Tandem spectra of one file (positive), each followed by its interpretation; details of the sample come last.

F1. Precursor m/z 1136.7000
strong (>30%): 87.0446 [C4H7O2+] 89.0602 [C4H9O2+] 133.0859
medium (5-30%): 81.0340 [C5H5O+] 131.0703 [C6H11O3+] 177.1120 [C8H17O4+]
weak (<5%): 79.0548 [C6H7+] 95.0495 [C6H7O+] 117.0912 [C6H13O2+] 175.0963 [C8H15O4+]
[M+NH4]+ of C50H102O26; best candidate, uncertain: OCCOCCOCCOCCOCCOCCOCCOCCOCCOCCOCCOCCOCCOCCOCCOCCOCCOCCOCCOCCOCCOCCOCCOCCOCCO. Estimated probability 0.65. It comes off at 182 s.
Chance of each structure for C50H102O26 [M+NH4]+: OCCOCCOCCOCCOCCOCCOCCOCCOCCOCCOCCOCCOCCOCCOCCOCCOCCOCCOCCOCCOCCOCCOCCOCCOCCO: 0.65 | other: 0.35

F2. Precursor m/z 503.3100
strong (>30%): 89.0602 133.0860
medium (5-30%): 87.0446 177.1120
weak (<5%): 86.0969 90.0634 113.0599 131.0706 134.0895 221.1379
Low-mass fragments fit 89.0602 C4H9O2+, 87.0446 C4H7O2+. Tentative formulas, best first: C28H43N2O6+, score 0.25. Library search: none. It comes off at 183 s.

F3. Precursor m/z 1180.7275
strong (>30%): 87.0446 [C4H7O2+] 89.0602 [C4H9O2+] 133.0859
medium (5-30%): 81.0340 [C5H5O+] 131.0703 [C6H11O3+] 177.1120 [C8H17O4+]
weak (<5%): 113.0600 117.0912 [C6H13O2+] 134.0893 175.0963 [C8H15O4+]
[M+NH4]+ of C52H106O27; best candidate, uncertain: OCCOCCOCCOCCOCCOCCOCCOCCOCCOCCOCCOCCOCCOCCOCCOCCOCCOCCOCCOCCOCCOCCOCCOCCOCCOCCO. Estimated probability 0.55. It comes off at 183 s.
Chance of each structure for C52H106O27 [M+NH4]+: OCCOCCOCCOCCOCCOCCOCCOCCOCCOCCOCCOCCOCCOCCOCCOCCOCCOCCOCCOCCOCCOCCOCCOCCOCCOCCO: 0.55 | other: 0.45

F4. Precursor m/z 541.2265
strong (>30%): 541.2255 [C24H38NaO12+ (precursor)]
medium (5-30%): 87.0446 [C4H7O2+] 89.0602 [C4H9O2+] 133.0860
weak (<5%): 83.0506 103.0393 [C4H7O3+] 113.0601 [C6H9O2+] 131.0703 [C6H11O3+] 177.1121 [C8H17O4+] 375.1986 [C16H32NaO8+ (loss of C8H6O4)]
Likely formula C24H38O12 ([M+Na]+, ion C24H38NaO12+). Class: Benzene and substituted derivatives. Another ion of the same compound would help confirm this. Estimated probability 0.89. It comes off at 183 s.

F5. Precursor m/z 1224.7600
strong (>30%): 87.0446 [C4H7O2+] 89.0602 [C4H9O2+] 133.0859
medium (5-30%): 81.0340 [C5H5O+] 131.0703 [C6H11O3+] 175.0966 [C8H15O4+] 177.1120 [C8H17O4+]
weak (<5%): 79.0548 113.0599 [C6H9O2+] 117.0912 [C6H13O2+]
Likely formula C54H110O28 ([M+NH4]+, ion C54H114NO28+). Estimated probability 0.74. It comes off at 185 s.
Chance of each structure for C54H110O28 [M+NH4]+: heptacosaethylene glycol, OCCOCCOCCOCCOCCOCCOCCOCCOCCOCCOCCOCCOCCOCCOCCOCCOCCOCCOCCOCCOCCOCCOCCOCCOCCOCCOCCO: 0.43 | other: 0.57

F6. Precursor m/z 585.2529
strong (>30%): 585.2516 [C26H42NaO13+ (precursor)]
medium (5-30%): 79.0548 [C6H7+] 81.0341 [C5H5O+] 87.0446 [C4H7O2+] 89.0602 [C4H9O2+] 133.0860
weak (<5%): 83.0497 [C5H7O+] 91.0547 [C7H7+] 95.0496 [C6H7O+] 105.0702 [C8H9+]
Likely formula C26H42O13 ([M+Na]+, ion C26H42NaO13+). Another ion of the same compound would help confirm this. Estimated probability 0.76. It comes off at 187 s.

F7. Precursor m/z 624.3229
strong (>30%): 193.0494 [C10H9O4+] 237.0754 [C12H13O5+]
medium (5-30%): 89.0602 [C4H9O2+] 133.0859 149.0231 [C8H5O3+] 177.1120 [C8H17O4+] 194.0527 238.0787 281.1016 [C14H17O6+]
weak (<5%): 81.0340 [C5H5O+]
Tentatively O=C(OCCOCCOCCOCCOCCO)c1ccc(C(=O)OCCOCCOCCOCCOCCO)cc1 or a related isomer (C28H46O14, [M+NH4]+). Class: Benzene and substituted derivatives. Estimated probability 0.51. It comes off at 189 s.
Chance of each structure for C28H46O14 [M+NH4]+: O=C(OCCOCCOCCOCCOCCO)c1ccc(C(=O)OCCOCCOCCOCCOCCO)cc1: 0.33 | O=C(OCCOCCOCCOCCOCCO)c1ccccc1C(=O)OCCOCCOCCOCCOCCO (in silico): 0.04 | other: 0.63

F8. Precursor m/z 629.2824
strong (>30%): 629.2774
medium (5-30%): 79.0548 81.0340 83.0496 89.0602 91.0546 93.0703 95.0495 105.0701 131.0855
Low-mass fragments fit 131.0855 C10H11+, 105.0701 C8H9+, 95.0495 C6H7O+, 93.0703 C7H9+, 91.0546 C7H7+, 89.0602 C4H9O2+, 83.0496 C5H7O+, 81.0340 C5H5O+, 79.0548 C6H7+. Tentative formulas, best first: C30H45O14+, score 0.16. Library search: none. It comes off at 189 s.

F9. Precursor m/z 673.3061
strong (>30%): 81.0340 [C5H5O+] 673.3031 [C30H50NaO15+ (precursor)]
medium (5-30%): 79.0547 [C6H7+] 81.0704 [C6H9+] 83.0496 [C5H7O+] 91.0546 [C7H7+] 93.0702 [C7H9+] 95.0495 [C6H7O+] 105.0701 [C8H9+] 131.0854 [C10H11+]
Likely formula C30H50O15 ([M+Na]+, ion C30H50NaO15+). Class: Benzene and substituted derivatives. Another ion of the same compound would help confirm this. Estimated probability 0.89. It comes off at 191 s.

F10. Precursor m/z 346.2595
strong (>30%): 142.1227 [C8H16NO+] 160.1331 [C8H18NO2+ (loss of C10H18O3)] 173.1172 [C9H17O3+ (loss of C9H19NO2)] 211.1327 346.2587 [C18H36NO5+ (precursor)]
medium (5-30%): 139.1117 [C9H15O+] 155.1065 [C9H15O2+ (loss of C9H21NO3)] 196.1331 214.1437 [C11H20NO3+ (loss of C7H16O2)] 232.1542 [C11H22NO4+ (loss of C7H14O)]
Likely formula C18H35NO5 ([M+H]+, ion C18H36NO5+). Estimated probability 0.87. It comes off at 198 s.

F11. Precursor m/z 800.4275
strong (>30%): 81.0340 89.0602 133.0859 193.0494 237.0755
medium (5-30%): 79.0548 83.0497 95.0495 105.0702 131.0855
Low-mass fragments fit 131.0855 C10H11+, 105.0702 C8H9+, 95.0495 C6H7O+, 89.0602 C4H9O2+, 83.0497 C5H7O+, 81.0340 C5H5O+, 79.0548 C6H7+. No formula scored well. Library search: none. It comes off at 199 s.

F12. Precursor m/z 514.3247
strong (>30%): 215.1276 [C11H19O4+]
medium (5-30%): 87.0445 [C4H7O2+] 89.0602 [C4H9O2+] 125.0962 [C8H13O+] 133.0859 216.1310 259.1537 [C13H23O5+] 303.1797 479.2850 [C23H43O10+ (loss of H2O + NH3)]
weak (<5%): 347.2059
Likely formula C23H44O11 ([M+NH4]+, ion C23H48NO11+). Estimated probability 0.80. It comes off at 202 s.

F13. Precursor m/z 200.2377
strong (>30%): 200.2372 [C13H30N+ (precursor)]
medium (5-30%): 116.1436 [C7H18N+ (loss of C6H12)] 142.1590 [C9H20N+ (loss of C4H10)]
weak (<5%): 81.0704 84.0813 86.0969 [C5H12N+ (loss of C8H18)] 95.0859 118.0867 128.9508 146.9614
Tentative composition C13H30N+. Class: Organonitrogen compounds. Estimated probability 0.85. It comes off at 203 s.

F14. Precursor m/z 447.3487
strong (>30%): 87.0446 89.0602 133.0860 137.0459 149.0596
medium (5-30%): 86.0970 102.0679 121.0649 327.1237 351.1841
Low-mass fragments fit 89.0602 C4H9O2+, 87.0446 C4H7O2+, 86.0970 C5H12N+. No formula scored well. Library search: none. It comes off at 205 s.

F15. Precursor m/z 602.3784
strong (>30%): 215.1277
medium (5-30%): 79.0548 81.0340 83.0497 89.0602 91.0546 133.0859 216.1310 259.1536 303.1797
Low-mass fragments fit 91.0546 C7H7+, 89.0602 C4H9O2+, 83.0497 C5H7O+, 81.0340 C5H5O+, 79.0548 C6H7+. Tentative formulas, best first: C33H52N3O7+, score 0.14. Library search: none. It comes off at 206 s.

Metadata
Organism: Homo sapiens
Mass spectrometer: Q Exactive
Preparation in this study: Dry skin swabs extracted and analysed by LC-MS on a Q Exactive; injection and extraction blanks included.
Material: skin swab, left hip (dry swab)
Clinical group: post rupture
Time: 12 days since placement
Title: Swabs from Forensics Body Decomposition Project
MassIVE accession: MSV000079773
